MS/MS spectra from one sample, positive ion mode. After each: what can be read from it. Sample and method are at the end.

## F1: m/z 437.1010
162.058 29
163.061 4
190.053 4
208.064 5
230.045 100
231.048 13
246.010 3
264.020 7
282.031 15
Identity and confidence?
Ion formula probably C20H18N2NaO8+. Estimated probability 0.87. Observed at 2.8 min.

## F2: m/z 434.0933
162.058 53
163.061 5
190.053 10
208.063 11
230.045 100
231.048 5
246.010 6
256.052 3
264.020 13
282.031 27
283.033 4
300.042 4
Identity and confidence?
Tentative formulas, best first: C20H20NO8S+ 0.27. Observed at 2.8 min.

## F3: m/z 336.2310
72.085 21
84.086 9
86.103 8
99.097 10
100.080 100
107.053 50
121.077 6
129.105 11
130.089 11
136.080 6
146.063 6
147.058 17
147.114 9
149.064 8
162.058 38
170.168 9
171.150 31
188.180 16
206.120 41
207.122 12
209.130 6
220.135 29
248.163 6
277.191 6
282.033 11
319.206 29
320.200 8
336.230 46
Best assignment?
Losses from the precursor: NH3 to 319.206. Ion formula probably C18H30N3O3+. This scan alone may not settle the call. Much of the strong signal is not assigned to this ion. Observed at 2.9 min.

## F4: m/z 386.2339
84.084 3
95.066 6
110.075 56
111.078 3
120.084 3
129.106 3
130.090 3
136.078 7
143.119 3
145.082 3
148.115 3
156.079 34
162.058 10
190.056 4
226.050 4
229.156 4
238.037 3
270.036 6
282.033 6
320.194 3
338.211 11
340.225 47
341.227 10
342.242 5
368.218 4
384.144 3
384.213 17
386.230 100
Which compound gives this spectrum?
Ion formula probably C18H32N3O6+. This scan alone may not settle the call. Observed at 2.9 min.

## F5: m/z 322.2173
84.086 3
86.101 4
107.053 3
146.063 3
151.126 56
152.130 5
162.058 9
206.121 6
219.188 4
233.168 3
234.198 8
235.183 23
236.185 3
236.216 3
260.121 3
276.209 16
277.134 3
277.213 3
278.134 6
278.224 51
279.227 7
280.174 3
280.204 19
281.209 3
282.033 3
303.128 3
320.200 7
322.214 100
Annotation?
Tentative formulas, best first: C15H33NO4P+ 0.09. Observed at 2.9 min.

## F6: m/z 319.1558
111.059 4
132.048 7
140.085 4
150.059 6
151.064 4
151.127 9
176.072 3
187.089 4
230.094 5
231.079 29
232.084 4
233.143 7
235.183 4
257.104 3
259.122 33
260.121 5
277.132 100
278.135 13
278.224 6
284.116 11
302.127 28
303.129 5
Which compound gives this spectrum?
Ion formula probably C14H19N6O3+. This scan alone may not settle the call. Estimated probability 0.62. Observed at 2.9 min.

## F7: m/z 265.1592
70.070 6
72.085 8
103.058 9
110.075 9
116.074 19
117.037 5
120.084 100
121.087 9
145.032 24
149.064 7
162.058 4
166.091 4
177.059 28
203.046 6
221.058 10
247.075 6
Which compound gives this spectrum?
Tentative formulas, best first: C11H25N2O3S+ 0.09. Observed at 2.9 min.

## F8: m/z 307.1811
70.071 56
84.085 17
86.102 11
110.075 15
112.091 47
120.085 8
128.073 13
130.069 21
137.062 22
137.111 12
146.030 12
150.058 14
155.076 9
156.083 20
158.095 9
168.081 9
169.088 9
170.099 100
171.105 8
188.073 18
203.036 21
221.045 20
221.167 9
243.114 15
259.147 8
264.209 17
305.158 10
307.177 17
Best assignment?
Ion formula probably C20H23N2O+. This spectrum alone may not be enough to confirm it. Much of the strong signal is not assigned to this ion. Observed at 3.0 min.

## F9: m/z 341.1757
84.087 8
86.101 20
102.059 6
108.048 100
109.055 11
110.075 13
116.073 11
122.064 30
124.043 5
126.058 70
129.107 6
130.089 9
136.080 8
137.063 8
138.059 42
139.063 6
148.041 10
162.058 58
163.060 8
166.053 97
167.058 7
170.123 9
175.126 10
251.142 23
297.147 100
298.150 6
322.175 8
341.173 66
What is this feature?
Reads as metal adduct ion. Estimated probability 0.56. Observed at 3.1 min.

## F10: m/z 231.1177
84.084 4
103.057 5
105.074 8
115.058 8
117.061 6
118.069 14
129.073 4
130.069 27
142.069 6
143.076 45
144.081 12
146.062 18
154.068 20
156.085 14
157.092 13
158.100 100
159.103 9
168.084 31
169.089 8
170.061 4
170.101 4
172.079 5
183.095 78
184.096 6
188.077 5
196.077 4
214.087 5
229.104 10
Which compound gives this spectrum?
Losses from the precursor: C2H5NO2 to 156.085. Tentative formulas, best first: C10H19N2O2S+ 0.59. If C10H19N2O2S+: assigned ions: 183.095 C9H15N2S+, 168.084 C9H14NS+, 158.100 C8H16NS+, 156.085 C8H14NS+, 154.068 C8H12NS+, 130.069 C6H12NS+. Observed at 3.1 min.

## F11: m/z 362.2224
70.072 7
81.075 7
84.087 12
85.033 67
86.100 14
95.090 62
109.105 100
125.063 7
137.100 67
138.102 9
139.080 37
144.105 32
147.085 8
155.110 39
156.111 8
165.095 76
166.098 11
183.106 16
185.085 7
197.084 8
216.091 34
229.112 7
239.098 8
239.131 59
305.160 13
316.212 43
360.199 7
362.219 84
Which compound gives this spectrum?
Ion formula probably C17H32NO7+. This scan alone may not settle the call. Much of the strong signal is not assigned to this ion. Observed at 3.1 min.

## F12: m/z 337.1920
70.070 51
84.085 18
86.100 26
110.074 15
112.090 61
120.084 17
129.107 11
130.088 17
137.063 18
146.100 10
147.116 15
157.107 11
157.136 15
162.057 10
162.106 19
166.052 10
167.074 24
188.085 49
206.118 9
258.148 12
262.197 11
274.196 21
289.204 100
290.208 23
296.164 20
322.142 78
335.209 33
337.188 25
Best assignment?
Probably not a sample metabolite as such: calcium adduct ion, CaC18H33OS+. Estimated probability 0.52. Observed at 3.1 min.

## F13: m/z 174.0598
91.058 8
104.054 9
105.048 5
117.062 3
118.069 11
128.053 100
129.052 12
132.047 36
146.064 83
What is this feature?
Tentative formulas, best first: C7H12NO2S+ 0.89. Top candidate: [M+H]+ of C7H11NO2S. Observed at 3.1 min.

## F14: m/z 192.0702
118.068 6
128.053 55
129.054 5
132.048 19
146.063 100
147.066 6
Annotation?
Losses from the precursor: C2H4O2 to 132.048, CH2O2 + H2O to 128.053. Main product ions: 146.063 C6H12NOS+, 132.048 C5H10NOS+, 128.053 C6H10NS+, 118.068 C5H12NS+. [M+H]+ of C7H13NO3S; best candidate, uncertain: N-acetyl-dl-methionine, CSCCC(NC(C)=O)C(=O)O. Likely class: Carboxylic acids and derivatives. Estimated probability 0.52. Observed at 3.1 min.
Ranked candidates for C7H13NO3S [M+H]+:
N-acetyl-dl-methionine, CSCCC(NC(C)=O)C(=O)O (0.52)
CC(=O)CNC(CCS)C(=O)O (0.05)
other (0.43)

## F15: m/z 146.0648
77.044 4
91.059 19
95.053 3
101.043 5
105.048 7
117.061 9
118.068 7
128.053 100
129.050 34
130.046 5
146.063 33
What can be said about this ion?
Ion C6H12NOS+, likely [M+H]+ of C6H11NOS; structure open. This scan alone may not settle the call. Estimated probability 0.71. Observed at 3.2 min.

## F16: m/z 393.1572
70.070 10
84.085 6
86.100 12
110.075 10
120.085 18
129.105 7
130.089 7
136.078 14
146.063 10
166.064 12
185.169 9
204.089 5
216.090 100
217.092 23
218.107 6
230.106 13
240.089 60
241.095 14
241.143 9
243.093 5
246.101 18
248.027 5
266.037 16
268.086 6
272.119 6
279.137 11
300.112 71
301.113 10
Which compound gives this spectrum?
Assigned ions: 300.112 C14H14N5O3+, 241.143 C9H17N6O2+, 230.106 C11H12N5O+, 216.090 C10H10N5O+, 130.089 C6H12NO2+. [M+H]+ of C16H20N6O6; best candidate, uncertain: COC(=O)NC(C(=O)OC)C(O)Cc1c(C)nc2n(C)c3nc[nH]c3c(=O)n12. Estimated probability 0.60. Observed at 3.2 min.
Ranked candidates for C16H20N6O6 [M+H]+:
COC(=O)NC(C(=O)OC)C(O)Cc1c(C)nc2n(C)c3nc[nH]c3c(=O)n12 (0.60)
COC(=O)NC(CC(O)c1c(C)nc2n(C)c3nc[nH]c3c(=O)n12)C(=O)OC (in silico) (0.03)
other (0.37)

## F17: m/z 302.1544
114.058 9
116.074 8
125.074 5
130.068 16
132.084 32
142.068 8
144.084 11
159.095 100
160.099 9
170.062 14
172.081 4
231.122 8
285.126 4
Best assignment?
Ion formula probably C16H20N3O3+. This scan alone may not settle the call. Much of the strong signal is not assigned to this ion. Observed at 3.3 min.

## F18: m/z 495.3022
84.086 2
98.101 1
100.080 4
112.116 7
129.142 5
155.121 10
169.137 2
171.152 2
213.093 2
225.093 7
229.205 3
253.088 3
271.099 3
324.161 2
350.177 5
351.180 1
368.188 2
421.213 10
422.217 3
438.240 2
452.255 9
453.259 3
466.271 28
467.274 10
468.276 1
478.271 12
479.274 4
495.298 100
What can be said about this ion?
Ion C28H39N4O4+, likely [M+H]+ of C28H38N4O4; structure open. Estimated probability 0.77. Observed at 3.3 min.
Ranked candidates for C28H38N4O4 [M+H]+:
O=C1CC2NCCCNCCCCN(CCCN1)C(=O)CCc1ccc(O)c(c1)Oc1ccc2cc1 (in silico) (0.17)
other (0.83)

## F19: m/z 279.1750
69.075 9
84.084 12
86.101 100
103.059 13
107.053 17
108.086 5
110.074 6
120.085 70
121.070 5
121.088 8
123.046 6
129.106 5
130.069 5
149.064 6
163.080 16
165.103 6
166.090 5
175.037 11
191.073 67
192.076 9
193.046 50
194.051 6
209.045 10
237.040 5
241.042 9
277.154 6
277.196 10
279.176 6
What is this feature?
Ion formula probably C20H23O+. May be an in-source fragment. Much of the strong signal is not assigned to this ion. Observed at 3.3 min.

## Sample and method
Organism: Mus musculus
Acquired on: impact
Study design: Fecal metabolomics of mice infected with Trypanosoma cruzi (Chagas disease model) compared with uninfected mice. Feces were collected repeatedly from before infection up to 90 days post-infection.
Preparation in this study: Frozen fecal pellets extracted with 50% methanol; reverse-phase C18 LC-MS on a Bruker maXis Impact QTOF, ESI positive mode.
Method: LC-MS C18 positive ESI, maXis Impact
Treatment: Trypanosoma cruzi infection (CL+Luc)
Health: Chagas disease (infected)
Infection phase: post
Material: feces
Extract: 50% methanol
Time: day 7 post-infection
Latitude and longitude as deposited: 32.84 N, 117.26 W
Repository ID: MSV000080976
